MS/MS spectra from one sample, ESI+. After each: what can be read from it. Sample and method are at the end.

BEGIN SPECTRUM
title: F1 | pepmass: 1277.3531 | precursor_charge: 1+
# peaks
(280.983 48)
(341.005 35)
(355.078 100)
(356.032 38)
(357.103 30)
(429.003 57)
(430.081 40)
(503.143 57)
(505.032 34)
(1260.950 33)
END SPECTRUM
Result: Reads as siloxane background ion. This scan alone may not settle the call. Confidence 0.93. RT 26.2 min.

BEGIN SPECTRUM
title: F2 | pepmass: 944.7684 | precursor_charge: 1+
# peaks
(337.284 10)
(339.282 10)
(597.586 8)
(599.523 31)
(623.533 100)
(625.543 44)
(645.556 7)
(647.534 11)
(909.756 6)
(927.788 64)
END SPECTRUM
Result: Tentative composition C61H102NO6+. RT 26.6 min.

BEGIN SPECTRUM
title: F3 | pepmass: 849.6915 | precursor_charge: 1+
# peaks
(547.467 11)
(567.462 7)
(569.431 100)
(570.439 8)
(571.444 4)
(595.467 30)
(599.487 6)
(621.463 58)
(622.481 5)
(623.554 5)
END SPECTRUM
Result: Composition C53H94NaO6+; not identified further. This scan alone may not settle the call. RT 26.7 min.

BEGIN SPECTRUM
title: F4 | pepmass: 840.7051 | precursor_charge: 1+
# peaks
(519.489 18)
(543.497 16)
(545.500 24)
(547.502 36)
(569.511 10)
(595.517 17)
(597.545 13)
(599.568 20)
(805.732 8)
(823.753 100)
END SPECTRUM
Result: Tentative composition C53H94NO6+. Much of the strong signal is not assigned to this ion. RT 25.9 min.

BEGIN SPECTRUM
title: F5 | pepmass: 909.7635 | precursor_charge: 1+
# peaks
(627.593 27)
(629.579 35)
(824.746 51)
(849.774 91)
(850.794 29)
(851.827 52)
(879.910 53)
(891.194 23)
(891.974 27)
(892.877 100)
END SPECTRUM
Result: Tentative composition C57H101N2O6+. This ion alone may not settle the call. RT 26.5 min.

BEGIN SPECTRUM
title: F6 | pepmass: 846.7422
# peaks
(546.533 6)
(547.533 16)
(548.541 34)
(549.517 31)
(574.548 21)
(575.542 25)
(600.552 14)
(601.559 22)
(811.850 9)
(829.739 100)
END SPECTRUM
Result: Tentative composition C53H98NO6+. The selected precursor is its M+2 isotope peak. RT 26.7 min.

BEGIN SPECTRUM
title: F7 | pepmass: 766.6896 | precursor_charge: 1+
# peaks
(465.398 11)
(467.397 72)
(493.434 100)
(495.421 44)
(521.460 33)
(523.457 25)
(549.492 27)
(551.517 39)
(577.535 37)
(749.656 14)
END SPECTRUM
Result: Composition C47H92NO6+; not identified further. RT 26.7 min.

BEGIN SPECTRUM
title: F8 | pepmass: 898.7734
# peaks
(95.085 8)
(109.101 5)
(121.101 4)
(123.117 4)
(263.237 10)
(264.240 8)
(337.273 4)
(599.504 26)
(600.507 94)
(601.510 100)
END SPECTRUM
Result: Composition C57H102NO6+; not identified further. The selected precursor is its M+2 isotope peak. RT 26.8 min.

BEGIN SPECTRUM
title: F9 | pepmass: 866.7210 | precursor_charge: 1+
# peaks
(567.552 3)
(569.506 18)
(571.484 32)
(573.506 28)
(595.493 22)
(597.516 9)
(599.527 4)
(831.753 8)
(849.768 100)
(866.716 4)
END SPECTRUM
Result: Composition C55H96NO6+; not identified further. This scan alone may not settle the call. Much of the strong signal is not assigned to this ion. RT 26.0 min.

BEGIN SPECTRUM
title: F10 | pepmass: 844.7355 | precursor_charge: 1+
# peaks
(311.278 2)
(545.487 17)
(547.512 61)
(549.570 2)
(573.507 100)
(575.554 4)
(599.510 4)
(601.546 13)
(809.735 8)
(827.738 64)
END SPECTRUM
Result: Composition C53H98NO6+; not identified further. Class: Glycerolipids. This scan alone may not settle the call. Confidence 0.97. RT 26.7 min.
Peak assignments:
- 573.507 C34H69O6+
- 827.738 C53H97NO5+•

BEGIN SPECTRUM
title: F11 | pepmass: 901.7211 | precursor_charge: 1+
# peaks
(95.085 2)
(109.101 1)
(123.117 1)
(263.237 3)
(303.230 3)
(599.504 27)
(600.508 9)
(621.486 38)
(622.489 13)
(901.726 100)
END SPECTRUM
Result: Tentative composition C57H98NaO6+. RT 26.8 min.
Peak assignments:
- 95.085 C7H11+
- 263.237 C18H31O+
- 303.230 C18H32NaO2+
- 599.504 C39H67O4+
- 901.726 C57H98NaO6+ precursor

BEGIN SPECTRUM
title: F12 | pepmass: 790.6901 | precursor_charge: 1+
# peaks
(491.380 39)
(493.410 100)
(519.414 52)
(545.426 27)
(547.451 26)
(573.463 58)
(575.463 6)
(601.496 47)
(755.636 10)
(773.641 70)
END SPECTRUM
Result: Composition C49H92NO6+; not identified further. Much of the strong signal is not assigned to this ion. RT 26.0 min.

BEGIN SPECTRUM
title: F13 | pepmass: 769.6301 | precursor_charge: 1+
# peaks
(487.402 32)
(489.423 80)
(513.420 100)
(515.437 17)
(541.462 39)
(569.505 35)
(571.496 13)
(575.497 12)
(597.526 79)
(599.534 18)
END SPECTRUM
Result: Composition C47H86NaO6+; not identified further. This scan alone may not settle the call. RT 26.1 min.

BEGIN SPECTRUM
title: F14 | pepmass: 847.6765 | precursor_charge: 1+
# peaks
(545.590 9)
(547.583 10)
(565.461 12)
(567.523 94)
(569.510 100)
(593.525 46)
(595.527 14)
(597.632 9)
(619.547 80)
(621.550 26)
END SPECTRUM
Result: Composition C53H92NaO6+; not identified further. This scan alone may not settle the call. RT 26.3 min.

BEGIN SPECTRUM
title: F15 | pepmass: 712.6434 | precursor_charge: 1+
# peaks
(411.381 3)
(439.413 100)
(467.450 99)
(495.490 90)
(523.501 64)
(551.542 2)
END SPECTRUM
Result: Tentative composition C43H86NO6+. This scan alone may not settle the call. RT 25.9 min.

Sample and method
Mass spectrometer: LTQ Velos ETD
Study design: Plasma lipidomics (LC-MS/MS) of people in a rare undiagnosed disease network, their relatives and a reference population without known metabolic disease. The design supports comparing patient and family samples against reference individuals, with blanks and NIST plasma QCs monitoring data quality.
Method: LC-MS/MS lipidomics positive mode
Run type: pooled QC
Title: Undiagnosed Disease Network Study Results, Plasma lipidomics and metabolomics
